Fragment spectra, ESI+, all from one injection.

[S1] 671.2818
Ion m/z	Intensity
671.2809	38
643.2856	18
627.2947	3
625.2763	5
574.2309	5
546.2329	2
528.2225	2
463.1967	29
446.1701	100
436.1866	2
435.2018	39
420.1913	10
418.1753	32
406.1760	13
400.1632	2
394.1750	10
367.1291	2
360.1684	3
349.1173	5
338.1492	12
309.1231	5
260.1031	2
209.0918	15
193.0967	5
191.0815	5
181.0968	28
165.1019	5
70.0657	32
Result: Formula candidates: C34H43N2O12+ (100% of fragment height). Precursor loses CO to 643.2856. By mass alone: 70.0657 C4H8N+. Elutes at 5.2 min.

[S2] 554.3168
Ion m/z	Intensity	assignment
411.0776	6
392.2269	7	C18H34NO8+ loss of C7H14O4
377.1778	6
347.0439	7
337.4156	19
337.3748	12
256.7996	6
211.1694	35	C13H23O2+
193.1585	100	C13H21O+
178.1421	7
175.1480	57	C13H19+
164.0916	10	C6H14NO4+
151.1480	56	C11H19+
147.0647	30	C6H11O4+
129.0546	60	C6H9O3+
127.0390	9	C6H7O3+
111.0441	13	C6H7O2+
95.0855	8	C7H11+
85.0288	87	C4H5O2+
83.0497	10	C5H7O+
81.0703	11	C6H9+
75.0450	7	C3H7O2+
71.0497	42	C4H7O+
Result: Ion C25H48NO12+, likely [M+NH4]+ of C25H44O12; structure open. Elutes at 5.2 min.

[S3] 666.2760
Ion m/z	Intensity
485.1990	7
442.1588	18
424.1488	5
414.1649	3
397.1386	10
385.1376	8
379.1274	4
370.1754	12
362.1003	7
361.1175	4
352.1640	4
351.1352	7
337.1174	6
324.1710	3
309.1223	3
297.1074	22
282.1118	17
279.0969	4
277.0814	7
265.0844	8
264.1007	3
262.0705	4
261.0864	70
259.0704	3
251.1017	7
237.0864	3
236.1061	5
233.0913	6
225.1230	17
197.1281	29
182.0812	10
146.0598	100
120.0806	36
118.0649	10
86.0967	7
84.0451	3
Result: By mass alone: 120.0806 C8H10N+, 118.0649 C8H8N+, 86.0967 C5H12N+. Elutes at 5.6 min.

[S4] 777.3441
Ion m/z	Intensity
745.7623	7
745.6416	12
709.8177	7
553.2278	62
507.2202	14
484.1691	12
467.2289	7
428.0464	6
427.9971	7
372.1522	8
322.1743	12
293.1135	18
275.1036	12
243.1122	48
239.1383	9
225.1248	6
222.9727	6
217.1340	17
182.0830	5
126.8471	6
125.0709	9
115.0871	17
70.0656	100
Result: By mass alone: 115.0871 C5H11N2O+, 70.0656 C4H8N+. Elutes at 5.7 min.

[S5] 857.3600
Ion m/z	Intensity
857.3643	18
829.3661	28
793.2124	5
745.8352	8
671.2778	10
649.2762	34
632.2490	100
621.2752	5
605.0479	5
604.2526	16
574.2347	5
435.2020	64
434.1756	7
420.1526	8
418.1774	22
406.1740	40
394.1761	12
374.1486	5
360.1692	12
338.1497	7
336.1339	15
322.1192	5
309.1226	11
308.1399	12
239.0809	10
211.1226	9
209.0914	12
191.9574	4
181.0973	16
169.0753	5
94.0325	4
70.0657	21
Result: Precursor loses CO to 829.3661. By mass alone: 70.0657 C4H8N+. Elutes at 5.8 min.

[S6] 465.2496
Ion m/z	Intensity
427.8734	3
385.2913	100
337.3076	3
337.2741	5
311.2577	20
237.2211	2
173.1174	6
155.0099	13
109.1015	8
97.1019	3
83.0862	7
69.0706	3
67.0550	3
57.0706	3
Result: Ion formula C25H37O8+; adduct and structure open. A better scan would help confirm this. Some main peaks are unassigned, so the spectrum may be mixed. Elutes at 7.1 min.

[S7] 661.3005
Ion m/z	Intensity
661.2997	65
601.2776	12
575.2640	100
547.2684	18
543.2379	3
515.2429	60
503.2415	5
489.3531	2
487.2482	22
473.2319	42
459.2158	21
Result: Formula candidates: C38H45O10+ (82% of fragment height); C31H50O13P+ (84% of fragment height). The first would be C38H44O10 as [M+H]+. Under C38H45O10+: fragment formulas: 601.2776 C36H41O8+, 575.2640 C34H39O8+, 547.2684 C33H39O7+, 515.2429 C32H35O6+, 503.2415 C31H35O6+, 487.2482 C31H35O5+, 473.2319 C30H33O5+, 459.2158 C29H31O5+. Precursor loses C2H4O2 to 601.2776, C6H10O4 to 515.2429. Elutes at 8.3 min.

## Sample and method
Sample origin: Manihot esculenta
Instrument: Orbitrap Fusion
Sample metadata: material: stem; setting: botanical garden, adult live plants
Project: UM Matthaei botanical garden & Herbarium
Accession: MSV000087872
